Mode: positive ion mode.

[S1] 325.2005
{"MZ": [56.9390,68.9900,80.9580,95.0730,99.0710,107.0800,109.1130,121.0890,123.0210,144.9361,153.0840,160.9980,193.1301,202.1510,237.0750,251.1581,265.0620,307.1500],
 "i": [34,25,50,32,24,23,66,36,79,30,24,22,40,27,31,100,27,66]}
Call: No confident match or formula. Eluted at 9.8 min.

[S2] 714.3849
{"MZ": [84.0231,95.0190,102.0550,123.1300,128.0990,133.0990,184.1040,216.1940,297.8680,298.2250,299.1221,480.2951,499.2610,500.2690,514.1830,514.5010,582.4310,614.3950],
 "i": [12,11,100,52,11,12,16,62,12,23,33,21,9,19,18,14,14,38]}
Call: Unassigned. Eluted at 9.8 min.

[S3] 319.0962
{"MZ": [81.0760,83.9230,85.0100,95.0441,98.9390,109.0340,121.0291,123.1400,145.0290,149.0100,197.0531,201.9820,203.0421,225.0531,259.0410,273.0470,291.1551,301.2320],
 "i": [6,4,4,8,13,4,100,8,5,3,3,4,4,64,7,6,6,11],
 "ion": ["","","","","","","C7H5O2+","","","","","","","C14H9O3+ (C6H6O lost)","","","",""]}
Call: Ion formula probably C20H15O4+. Eluted at 9.8 min.

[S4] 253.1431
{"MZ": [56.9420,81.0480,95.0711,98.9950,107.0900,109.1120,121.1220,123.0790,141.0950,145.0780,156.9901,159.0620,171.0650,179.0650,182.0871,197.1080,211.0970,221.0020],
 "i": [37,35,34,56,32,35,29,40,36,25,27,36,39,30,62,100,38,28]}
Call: Unknown. Eluted at 9.8 min.

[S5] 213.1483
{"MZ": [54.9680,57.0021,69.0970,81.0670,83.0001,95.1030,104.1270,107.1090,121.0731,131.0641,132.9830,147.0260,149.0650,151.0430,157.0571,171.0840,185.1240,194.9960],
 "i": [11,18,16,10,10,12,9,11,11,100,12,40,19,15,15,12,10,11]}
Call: No confident match or formula. Eluted at 9.8 min.

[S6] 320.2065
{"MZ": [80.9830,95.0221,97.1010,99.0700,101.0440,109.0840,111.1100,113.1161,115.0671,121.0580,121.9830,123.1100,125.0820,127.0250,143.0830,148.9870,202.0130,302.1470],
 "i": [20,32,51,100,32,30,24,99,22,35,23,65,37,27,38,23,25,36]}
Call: Unknown. Eluted at 9.7 min.

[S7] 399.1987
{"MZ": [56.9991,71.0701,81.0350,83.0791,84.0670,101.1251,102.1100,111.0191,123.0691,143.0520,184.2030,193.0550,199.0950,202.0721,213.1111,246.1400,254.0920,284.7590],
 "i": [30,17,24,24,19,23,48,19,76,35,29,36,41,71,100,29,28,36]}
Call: Ion formula probably C18H32NaO8+. Some main peaks are unassigned, so the spectrum may be mixed. Eluted at 9.7 min.

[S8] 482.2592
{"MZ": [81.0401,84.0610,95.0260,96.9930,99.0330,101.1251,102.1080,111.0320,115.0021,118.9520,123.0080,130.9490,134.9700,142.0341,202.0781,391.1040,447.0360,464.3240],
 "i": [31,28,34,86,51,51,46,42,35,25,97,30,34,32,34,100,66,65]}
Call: Not annotated. Eluted at 9.7 min.

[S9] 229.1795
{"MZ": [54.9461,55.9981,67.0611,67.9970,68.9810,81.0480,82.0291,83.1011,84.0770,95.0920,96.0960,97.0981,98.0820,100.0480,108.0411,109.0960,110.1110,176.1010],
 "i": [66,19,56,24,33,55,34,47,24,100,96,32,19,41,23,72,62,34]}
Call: No confident match or formula. Eluted at 9.7 min.

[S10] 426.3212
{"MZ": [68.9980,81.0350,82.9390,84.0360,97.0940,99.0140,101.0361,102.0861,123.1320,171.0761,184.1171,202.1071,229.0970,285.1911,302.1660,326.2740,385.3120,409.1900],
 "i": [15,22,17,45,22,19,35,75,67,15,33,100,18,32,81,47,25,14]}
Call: Ion formula probably C24H44NO5+. Some main peaks are unassigned, so the spectrum may be mixed. Eluted at 9.8 min.

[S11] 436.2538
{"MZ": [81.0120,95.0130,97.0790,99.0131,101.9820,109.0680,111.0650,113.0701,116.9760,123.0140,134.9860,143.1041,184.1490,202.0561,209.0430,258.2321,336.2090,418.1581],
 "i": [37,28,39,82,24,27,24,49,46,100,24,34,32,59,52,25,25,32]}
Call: Unassigned. Eluted at 9.7 min.

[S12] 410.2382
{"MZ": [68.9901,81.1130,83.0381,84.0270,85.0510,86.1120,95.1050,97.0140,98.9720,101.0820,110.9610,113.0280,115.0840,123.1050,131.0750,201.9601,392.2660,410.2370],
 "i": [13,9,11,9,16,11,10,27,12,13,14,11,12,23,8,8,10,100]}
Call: Unknown. Eluted at 9.8 min.

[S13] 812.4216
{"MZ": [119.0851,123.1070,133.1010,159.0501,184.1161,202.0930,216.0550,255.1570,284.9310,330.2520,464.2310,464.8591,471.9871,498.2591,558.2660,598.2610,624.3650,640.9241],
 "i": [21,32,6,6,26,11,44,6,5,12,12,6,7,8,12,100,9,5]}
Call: Not annotated. Eluted at 9.8 min.

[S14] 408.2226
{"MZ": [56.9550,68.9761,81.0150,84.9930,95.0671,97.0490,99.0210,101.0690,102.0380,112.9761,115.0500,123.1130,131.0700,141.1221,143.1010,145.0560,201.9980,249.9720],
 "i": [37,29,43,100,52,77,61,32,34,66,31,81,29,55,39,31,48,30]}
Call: Unknown. Eluted at 9.7 min.

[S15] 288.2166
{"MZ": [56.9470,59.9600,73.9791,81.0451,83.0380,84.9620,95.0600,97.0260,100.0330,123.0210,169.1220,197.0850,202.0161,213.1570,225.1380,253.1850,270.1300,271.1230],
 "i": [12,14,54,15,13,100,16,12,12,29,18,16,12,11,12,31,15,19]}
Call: Ion formula probably C15H30NO4+. This scan alone may not settle the call. Some main peaks are unassigned, so the spectrum may be mixed. Eluted at 9.8 min.

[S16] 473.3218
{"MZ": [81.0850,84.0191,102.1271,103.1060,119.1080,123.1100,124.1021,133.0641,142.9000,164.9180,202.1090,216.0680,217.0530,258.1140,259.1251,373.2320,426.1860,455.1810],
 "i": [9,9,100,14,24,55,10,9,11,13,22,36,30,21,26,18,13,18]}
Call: Unassigned. Eluted at 9.7 min.

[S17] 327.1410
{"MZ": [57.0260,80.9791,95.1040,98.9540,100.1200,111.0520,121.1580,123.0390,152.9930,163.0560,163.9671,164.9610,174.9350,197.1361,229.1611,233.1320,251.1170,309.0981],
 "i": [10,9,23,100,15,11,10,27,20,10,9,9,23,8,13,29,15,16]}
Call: Unknown. Eluted at 9.7 min.

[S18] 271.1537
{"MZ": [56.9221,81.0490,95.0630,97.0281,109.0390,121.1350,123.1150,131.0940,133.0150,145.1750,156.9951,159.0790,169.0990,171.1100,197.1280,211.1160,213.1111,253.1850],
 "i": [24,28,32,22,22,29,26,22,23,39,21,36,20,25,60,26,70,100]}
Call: No confident match or formula. Eluted at 9.7 min.

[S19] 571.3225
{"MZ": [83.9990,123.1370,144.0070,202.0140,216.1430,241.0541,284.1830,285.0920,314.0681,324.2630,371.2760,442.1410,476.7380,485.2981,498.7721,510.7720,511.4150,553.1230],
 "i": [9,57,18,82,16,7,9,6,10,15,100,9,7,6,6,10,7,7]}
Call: No annotation. Eluted at 9.8 min.

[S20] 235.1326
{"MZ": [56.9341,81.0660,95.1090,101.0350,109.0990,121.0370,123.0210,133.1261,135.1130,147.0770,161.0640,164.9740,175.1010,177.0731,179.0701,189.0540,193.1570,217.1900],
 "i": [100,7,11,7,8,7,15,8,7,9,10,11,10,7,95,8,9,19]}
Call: Losses from the precursor: C4H8 to 179.0701. Eluted at 9.8 min.

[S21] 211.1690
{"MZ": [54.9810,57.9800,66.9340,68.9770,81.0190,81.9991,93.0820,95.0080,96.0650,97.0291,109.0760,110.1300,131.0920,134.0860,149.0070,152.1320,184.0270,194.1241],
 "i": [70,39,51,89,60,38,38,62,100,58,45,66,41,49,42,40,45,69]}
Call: No annotation. Eluted at 9.7 min.

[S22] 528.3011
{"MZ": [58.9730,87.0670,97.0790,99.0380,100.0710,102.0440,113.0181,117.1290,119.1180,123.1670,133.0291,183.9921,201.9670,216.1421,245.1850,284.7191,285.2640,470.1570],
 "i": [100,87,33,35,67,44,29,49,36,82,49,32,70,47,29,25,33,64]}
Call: No confident match or formula. Eluted at 9.7 min.

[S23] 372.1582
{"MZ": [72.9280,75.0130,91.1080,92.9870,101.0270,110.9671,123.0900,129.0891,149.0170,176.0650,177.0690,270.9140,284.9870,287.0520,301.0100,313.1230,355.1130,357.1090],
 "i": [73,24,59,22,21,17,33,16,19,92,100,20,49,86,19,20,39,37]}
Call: The ion is C19H23ClN5O+. This scan alone may not settle the call. Some main peaks are unassigned, so the spectrum may be mixed. Eluted at 9.8 min.

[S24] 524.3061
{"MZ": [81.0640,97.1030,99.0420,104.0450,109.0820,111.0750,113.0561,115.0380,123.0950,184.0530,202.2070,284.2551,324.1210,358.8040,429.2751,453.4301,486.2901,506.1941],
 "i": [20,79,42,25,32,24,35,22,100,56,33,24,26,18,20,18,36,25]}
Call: No confident match or formula. Eluted at 9.8 min.

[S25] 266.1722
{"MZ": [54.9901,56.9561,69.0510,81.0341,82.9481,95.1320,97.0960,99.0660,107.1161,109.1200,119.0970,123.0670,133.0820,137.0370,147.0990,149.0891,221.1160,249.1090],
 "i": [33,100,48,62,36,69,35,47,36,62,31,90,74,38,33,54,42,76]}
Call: Unassigned. Eluted at 9.8 min.

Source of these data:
Species: Homo sapiens
MS platform: Orbitrap Eclipse
Study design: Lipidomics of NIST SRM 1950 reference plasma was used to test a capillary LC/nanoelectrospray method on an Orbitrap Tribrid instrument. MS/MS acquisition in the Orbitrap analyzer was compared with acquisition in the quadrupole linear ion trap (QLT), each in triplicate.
Method: MS/MS in quadrupole linear ion trap
Material: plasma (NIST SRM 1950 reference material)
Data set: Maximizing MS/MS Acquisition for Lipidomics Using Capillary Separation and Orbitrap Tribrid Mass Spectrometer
